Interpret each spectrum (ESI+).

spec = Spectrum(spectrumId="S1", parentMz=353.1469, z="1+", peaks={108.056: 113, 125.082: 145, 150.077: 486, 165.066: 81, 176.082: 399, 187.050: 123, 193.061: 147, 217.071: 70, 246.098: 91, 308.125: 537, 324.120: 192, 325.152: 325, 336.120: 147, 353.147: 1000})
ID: Neutral losses: NH3 to 336.120, CO to 325.152, CH3NO to 308.125. By mass alone: 150.077 C6H8N5+, 125.082 C5H9N4+, 108.056 C5H6N3+. Tentative formulas, best first: C16H17N8O2+, score 0.41. Retention time: 195 s.

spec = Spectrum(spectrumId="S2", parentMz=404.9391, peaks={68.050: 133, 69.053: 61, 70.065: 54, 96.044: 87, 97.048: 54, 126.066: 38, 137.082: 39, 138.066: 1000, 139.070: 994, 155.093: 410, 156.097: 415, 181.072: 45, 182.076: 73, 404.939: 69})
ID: By mass alone: 155.093 C6H11N4O+, 138.066 C6H8N3O+, 96.044 C5H6NO+, 70.065 C4H8N+, 68.050 C4H6N+. Retention time: 195 s.

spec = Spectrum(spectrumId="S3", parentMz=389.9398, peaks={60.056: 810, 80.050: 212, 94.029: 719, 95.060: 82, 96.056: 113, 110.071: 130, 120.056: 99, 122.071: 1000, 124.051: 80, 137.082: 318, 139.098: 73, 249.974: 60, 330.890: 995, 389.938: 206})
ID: By mass alone: 139.098 C6H11N4+, 137.082 C6H9N4+, 124.051 C5H6N3O+, 122.071 C6H8N3+, 120.056 C6H6N3+, 110.071 C5H8N3+, 96.056 C4H6N3+, 95.060 C5H7N2+, 94.029 C5H4NO+, 80.050 C5H6N+. Retention time: 197 s.

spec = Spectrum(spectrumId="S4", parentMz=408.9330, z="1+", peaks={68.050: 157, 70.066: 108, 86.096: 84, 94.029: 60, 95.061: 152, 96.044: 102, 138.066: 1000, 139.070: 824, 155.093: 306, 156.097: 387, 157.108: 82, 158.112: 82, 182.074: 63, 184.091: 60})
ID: By mass alone: 157.108 C6H13N4O+, 155.093 C6H11N4O+, 138.066 C6H8N3O+, 96.044 C5H6NO+, 95.061 C5H7N2+, 94.029 C5H4NO+, 86.096 C5H12N+, 70.066 C4H8N+, 68.050 C4H6N+. Retention time: 198 s.

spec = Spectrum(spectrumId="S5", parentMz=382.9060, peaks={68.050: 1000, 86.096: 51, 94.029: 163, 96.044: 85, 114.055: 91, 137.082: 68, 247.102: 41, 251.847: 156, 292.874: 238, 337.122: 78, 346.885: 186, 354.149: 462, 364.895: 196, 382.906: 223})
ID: Neutral losses: H2O to 364.895, 2 H2O to 346.885. By mass alone: 137.082 C6H9N4+, 114.055 C5H8NO2+, 96.044 C5H6NO+, 94.029 C5H4NO+, 86.096 C5H12N+, 68.050 C4H6N+. Retention time: 199 s.

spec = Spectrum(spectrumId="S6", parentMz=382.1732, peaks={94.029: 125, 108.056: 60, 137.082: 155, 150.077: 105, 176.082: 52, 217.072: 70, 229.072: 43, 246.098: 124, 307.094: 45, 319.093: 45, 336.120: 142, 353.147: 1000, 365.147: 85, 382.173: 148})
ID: By mass alone: 150.077 C6H8N5+, 137.082 C6H9N4+, 108.056 C5H6N3+, 94.029 C5H4NO+. Tentative formulas, best first: C17H20N9O2+, score 0.24; C17H28N5OS2+, score 0.20. Retention time: 200 s.

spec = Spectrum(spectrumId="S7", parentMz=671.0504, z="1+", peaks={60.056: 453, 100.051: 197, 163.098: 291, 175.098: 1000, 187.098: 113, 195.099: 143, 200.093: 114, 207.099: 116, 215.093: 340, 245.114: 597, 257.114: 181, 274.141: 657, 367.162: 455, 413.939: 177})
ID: By mass alone: 163.098 C8H11N4+, 100.051 C3H6N3O+. Retention time: 203 s.

spec = Spectrum(spectrumId="S8", parentMz=392.2545, peaks={60.056: 48, 80.050: (43, "C5H6N+"), 86.096: (1000, "C5H12N+"), 110.071: 37, 120.081: (47, "C8H10N+"), 122.071: (324, "C6H8N3+"), 166.087: 34, 199.180: (508, "C11H23N2O+"), 227.175: (118, "C12H23N2O2+"), 332.887: 54})
ID: Tentatively Leu-Leu-Phe, CC(C)CC(N)C(=O)NC(CC(C)C)C(=O)NC(Cc1ccccc1)C(=O)O or a related isomer (C21H33N3O4, [M+H]+). Retention time: 204 s.
Structure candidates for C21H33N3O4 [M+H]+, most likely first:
  Leu-Leu-Phe, CC(C)CC(N)C(=O)NC(CC(C)C)C(=O)NC(Cc1ccccc1)C(=O)O (0.21)
  Ile-Leu-Phe, CCC(C)C(N)C(=O)NC(CC(C)C)C(=O)NC(Cc1ccccc1)C(=O)O (0.05)
  Leu-Ile-Phe, CCC(C)C(NC(=O)C(N)CC(C)C)C(=O)NC(Cc1ccccc1)C(=O)O (0.05)
  Ile-Ile-Phe, CCC(C)C(N)C(=O)NC(C(=O)NC(Cc1ccccc1)C(=O)O)C(C)CC (0.04)
  not listed (0.65)

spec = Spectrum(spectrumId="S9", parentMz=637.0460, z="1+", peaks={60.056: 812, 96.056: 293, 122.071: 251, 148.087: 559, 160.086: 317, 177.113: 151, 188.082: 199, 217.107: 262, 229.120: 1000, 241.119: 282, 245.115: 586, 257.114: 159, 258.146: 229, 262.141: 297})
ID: By mass alone: 160.086 C9H10N3+, 148.087 C8H10N3+, 122.071 C6H8N3+, 96.056 C4H6N3+. Retention time: 204 s.

spec = Spectrum(spectrumId="S10", parentMz=371.9091, peaks={60.056: 69, 94.029: (292, "C5H4NO+"), 111.055: (55, "C5H7N2O+"), 171.939: (161, "C5H3BrNO+"), 173.937: 81, 186.077: (61, "C9H8N5+"), 249.849: 41, 249.985: (63, "C9H7BrN4+•"), 250.969: (40, "C9H6BrN3O+•"), 251.848: 44, 263.988: (154, "C9H7BrN5+"), 292.990: (126, "C10H8BrN5O+•"), 329.885: 37, 371.909: (1000, "C10H8Br2N5O+ (precursor)")})
ID: Ion C10H8Br2N5O+, likely [M+H]+ of C10H7Br2N5O; structure open. Retention time: 205 s.
Structure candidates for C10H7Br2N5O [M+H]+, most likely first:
  Latonduine A, N=c1nc2c(c[nH]1)-c1c([nH]c(Br)c1Br)C(=O)NC2 (0.39)
  Nc1ncc2c(n1)-c1c([nH]c(Br)c1Br)C(=O)NC2 (0.19)
  not listed (0.42)

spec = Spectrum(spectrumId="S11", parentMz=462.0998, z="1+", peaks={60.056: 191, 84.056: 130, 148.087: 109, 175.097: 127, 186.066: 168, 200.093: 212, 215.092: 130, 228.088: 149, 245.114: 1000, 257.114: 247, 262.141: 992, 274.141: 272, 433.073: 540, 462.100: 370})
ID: By mass alone: 148.087 C8H10N3+, 84.056 C3H6N3+. Retention time: 207 s.

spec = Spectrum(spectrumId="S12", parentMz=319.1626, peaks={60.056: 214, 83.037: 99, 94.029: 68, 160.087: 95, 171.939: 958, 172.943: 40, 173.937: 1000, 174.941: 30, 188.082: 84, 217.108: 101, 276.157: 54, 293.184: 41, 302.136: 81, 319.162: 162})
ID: By mass alone: 160.087 C9H10N3+, 94.029 C5H4NO+. Retention time: 209 s.

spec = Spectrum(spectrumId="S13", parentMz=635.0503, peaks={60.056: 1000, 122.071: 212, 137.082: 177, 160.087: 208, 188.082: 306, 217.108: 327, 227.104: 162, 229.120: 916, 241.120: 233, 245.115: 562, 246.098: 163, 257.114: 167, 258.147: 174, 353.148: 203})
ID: By mass alone: 160.087 C9H10N3+, 137.082 C6H9N4+, 122.071 C6H8N3+. Retention time: 210 s.

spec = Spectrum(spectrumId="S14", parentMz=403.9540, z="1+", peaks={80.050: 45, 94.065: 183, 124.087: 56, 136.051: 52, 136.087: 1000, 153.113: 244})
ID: By mass alone: 153.113 C7H13N4+, 136.087 C7H10N3+, 124.087 C6H10N3+, 94.065 C6H8N+. Retention time: 210 s.

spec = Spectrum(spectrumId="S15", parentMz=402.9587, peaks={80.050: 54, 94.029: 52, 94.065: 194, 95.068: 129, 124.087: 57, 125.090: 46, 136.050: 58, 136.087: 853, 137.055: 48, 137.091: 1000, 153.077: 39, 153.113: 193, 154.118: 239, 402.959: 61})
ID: Ion formula probably C12H14Br2N5O+. The selected precursor is its M+1 isotope peak. Retention time: 210 s.

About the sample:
Source given for the study: environmental samples
Mass spectrometer: Q Exactive
This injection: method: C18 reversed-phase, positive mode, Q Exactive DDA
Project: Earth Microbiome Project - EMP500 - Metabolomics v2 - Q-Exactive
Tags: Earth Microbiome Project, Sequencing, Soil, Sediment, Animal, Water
